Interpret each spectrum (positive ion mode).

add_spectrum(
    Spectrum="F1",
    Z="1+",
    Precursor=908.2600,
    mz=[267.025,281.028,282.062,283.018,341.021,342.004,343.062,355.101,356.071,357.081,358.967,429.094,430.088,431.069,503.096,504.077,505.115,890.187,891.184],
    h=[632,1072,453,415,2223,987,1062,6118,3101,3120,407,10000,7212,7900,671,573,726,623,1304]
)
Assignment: Reads as siloxane background ion. A better scan would help confirm this. (p = 0.93). RT 1447 s.

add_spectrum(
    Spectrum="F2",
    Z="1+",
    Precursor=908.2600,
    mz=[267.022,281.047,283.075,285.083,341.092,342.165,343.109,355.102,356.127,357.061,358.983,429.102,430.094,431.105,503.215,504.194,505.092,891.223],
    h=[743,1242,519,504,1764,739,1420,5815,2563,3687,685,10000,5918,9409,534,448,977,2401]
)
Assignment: Reads as siloxane background ion. A better scan would help confirm this. (p = 0.93). RT 1455 s.

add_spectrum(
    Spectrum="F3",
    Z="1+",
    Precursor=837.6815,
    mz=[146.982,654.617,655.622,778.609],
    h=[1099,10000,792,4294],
    ion=["C2H5NaO4P+","","","C44H86NNaO6P+ (loss of C3H9N)"]
)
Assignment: Probably SM 42:1;O2, C47H95N2O6P, as [M+Na]+. (p = 0.82). RT 1459 s.

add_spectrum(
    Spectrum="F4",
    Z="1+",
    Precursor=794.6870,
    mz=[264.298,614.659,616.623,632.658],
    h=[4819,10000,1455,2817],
    ion=["","C43H84N+","",""]
)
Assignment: Probably HexCer 42:1;O2, C48H93NO8, as [M+H-H2O]+. A better scan would help confirm this. (p = 0.79). RT 1466 s.

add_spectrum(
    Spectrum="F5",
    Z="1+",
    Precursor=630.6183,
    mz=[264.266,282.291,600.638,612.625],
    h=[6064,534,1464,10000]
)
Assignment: Tentative composition C42H80NO2+. Much of the strong signal is not assigned to this ion. RT 1468 s.

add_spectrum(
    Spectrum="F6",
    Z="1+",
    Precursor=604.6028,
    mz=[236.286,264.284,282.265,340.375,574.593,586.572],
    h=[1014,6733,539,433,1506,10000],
    ion=["","","","","C39H76NO+ (loss of CH2O)","C40H74O2+•"]
)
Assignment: Probably Cer 40:1;O2, C40H79NO3, as [M+H-H2O]+. A better scan would help confirm this. (p = 0.71). RT 1470 s.

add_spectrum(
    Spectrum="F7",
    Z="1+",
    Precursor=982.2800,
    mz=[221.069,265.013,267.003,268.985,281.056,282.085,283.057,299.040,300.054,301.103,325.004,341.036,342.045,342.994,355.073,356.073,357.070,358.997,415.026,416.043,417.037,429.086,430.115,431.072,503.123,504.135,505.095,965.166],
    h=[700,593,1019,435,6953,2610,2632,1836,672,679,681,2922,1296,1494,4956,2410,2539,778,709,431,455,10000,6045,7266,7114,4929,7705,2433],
    ion=["","","","","","","","C12H11O9+","","","C9H9O13+","C10H13O13+","C13H12NO10+","C12H7O12+","C8H19O15+","C15H16O10+•","","","","","C8H17O19+","","C21H20NO9+","","C17H27O17+","C20H26NO14+","",""]
)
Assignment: Tentative composition C43H52NO25+. A better scan would help confirm this. (p = 0.75). RT 1477 s.

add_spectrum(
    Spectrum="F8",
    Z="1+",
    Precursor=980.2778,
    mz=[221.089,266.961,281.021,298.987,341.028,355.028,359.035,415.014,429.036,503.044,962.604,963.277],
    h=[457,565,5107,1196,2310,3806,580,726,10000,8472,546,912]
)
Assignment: Reads as siloxane background ion. A better scan would help confirm this. (p = 0.93). RT 1485 s.

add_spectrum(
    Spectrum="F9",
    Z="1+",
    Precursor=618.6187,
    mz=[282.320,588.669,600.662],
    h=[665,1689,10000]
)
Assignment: Reads as inorganic or metal-containing ion. A better scan would help confirm this. (p = 0.78). RT 1495 s.

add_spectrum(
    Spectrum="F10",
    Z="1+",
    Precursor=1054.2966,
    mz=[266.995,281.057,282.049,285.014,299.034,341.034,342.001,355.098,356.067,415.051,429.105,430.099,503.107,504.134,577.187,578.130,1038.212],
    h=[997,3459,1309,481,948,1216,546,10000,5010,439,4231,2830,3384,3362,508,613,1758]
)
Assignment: Reads as siloxane background ion. A better scan would help confirm this. (p = 0.93). RT 1504 s.

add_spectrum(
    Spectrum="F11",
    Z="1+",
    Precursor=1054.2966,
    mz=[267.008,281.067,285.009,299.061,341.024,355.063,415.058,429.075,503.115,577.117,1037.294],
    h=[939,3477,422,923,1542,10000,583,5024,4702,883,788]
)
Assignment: Reads as siloxane background ion. A better scan would help confirm this. (p = 0.93). RT 1504 s.

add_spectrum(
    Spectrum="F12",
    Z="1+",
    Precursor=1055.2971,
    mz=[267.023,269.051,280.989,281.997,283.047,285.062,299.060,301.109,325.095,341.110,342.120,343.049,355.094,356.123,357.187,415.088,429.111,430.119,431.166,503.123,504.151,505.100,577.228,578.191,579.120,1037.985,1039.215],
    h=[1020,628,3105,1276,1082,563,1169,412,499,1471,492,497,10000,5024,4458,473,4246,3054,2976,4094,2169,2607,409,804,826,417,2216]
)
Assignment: Reads as siloxane background ion. A better scan would help confirm this. (p = 0.93). RT 1513 s.

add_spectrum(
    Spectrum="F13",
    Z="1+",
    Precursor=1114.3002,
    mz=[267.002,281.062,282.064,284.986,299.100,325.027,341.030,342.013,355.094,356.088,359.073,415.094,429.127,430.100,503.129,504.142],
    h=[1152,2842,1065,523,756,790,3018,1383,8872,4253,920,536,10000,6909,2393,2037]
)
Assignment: Reads as siloxane background ion. A better scan would help confirm this. (p = 0.93). RT 1518 s.

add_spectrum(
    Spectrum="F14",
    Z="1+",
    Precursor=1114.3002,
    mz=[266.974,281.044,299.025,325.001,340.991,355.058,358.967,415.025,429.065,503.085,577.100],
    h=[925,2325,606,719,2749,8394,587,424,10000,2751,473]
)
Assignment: Reads as siloxane background ion. A better scan would help confirm this. (p = 0.93). RT 1518 s.

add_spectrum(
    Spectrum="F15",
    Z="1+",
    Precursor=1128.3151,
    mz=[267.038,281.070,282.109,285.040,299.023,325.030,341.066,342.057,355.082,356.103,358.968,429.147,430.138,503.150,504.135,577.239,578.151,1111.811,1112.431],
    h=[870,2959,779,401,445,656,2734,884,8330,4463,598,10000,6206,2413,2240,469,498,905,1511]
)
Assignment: Reads as siloxane background ion. A better scan would help confirm this. (p = 0.93). RT 1528 s.

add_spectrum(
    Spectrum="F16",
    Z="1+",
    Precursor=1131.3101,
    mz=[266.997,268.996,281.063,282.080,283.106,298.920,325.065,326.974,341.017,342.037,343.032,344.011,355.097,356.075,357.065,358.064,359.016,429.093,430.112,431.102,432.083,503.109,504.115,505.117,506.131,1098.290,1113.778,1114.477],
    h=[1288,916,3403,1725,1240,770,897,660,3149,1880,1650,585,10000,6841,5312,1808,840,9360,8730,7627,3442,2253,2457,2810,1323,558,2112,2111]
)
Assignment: Reads as siloxane background ion. A better scan would help confirm this. (p = 0.93). RT 1529 s.

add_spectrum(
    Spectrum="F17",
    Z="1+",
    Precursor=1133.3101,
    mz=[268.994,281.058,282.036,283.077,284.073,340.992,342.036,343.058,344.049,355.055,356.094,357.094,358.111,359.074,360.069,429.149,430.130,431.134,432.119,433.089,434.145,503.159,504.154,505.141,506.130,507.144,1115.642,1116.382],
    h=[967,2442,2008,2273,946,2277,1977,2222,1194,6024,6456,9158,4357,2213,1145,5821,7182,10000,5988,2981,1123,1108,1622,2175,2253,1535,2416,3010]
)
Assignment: Reads as siloxane background ion. A better scan would help confirm this. (p = 0.93). RT 1530 s.

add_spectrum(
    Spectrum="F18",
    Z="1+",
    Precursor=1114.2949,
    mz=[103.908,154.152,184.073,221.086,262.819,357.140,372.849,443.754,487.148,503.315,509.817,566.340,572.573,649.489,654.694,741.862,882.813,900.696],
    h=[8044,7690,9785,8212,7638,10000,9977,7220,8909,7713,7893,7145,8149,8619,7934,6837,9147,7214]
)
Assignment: Reads as siloxane background ion. A better scan would help confirm this. (p = 0.86). RT 1533 s.

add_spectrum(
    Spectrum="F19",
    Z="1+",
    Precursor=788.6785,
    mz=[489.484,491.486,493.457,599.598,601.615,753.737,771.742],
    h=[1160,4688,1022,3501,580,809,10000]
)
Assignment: Tentative composition C49H90NO6+. RT 1535 s.

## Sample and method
Species: Homo sapiens
Instrument: LTQ Velos ETD
Method: LC-MS/MS lipidomics, positive mode
Material: blood plasma
Dataset: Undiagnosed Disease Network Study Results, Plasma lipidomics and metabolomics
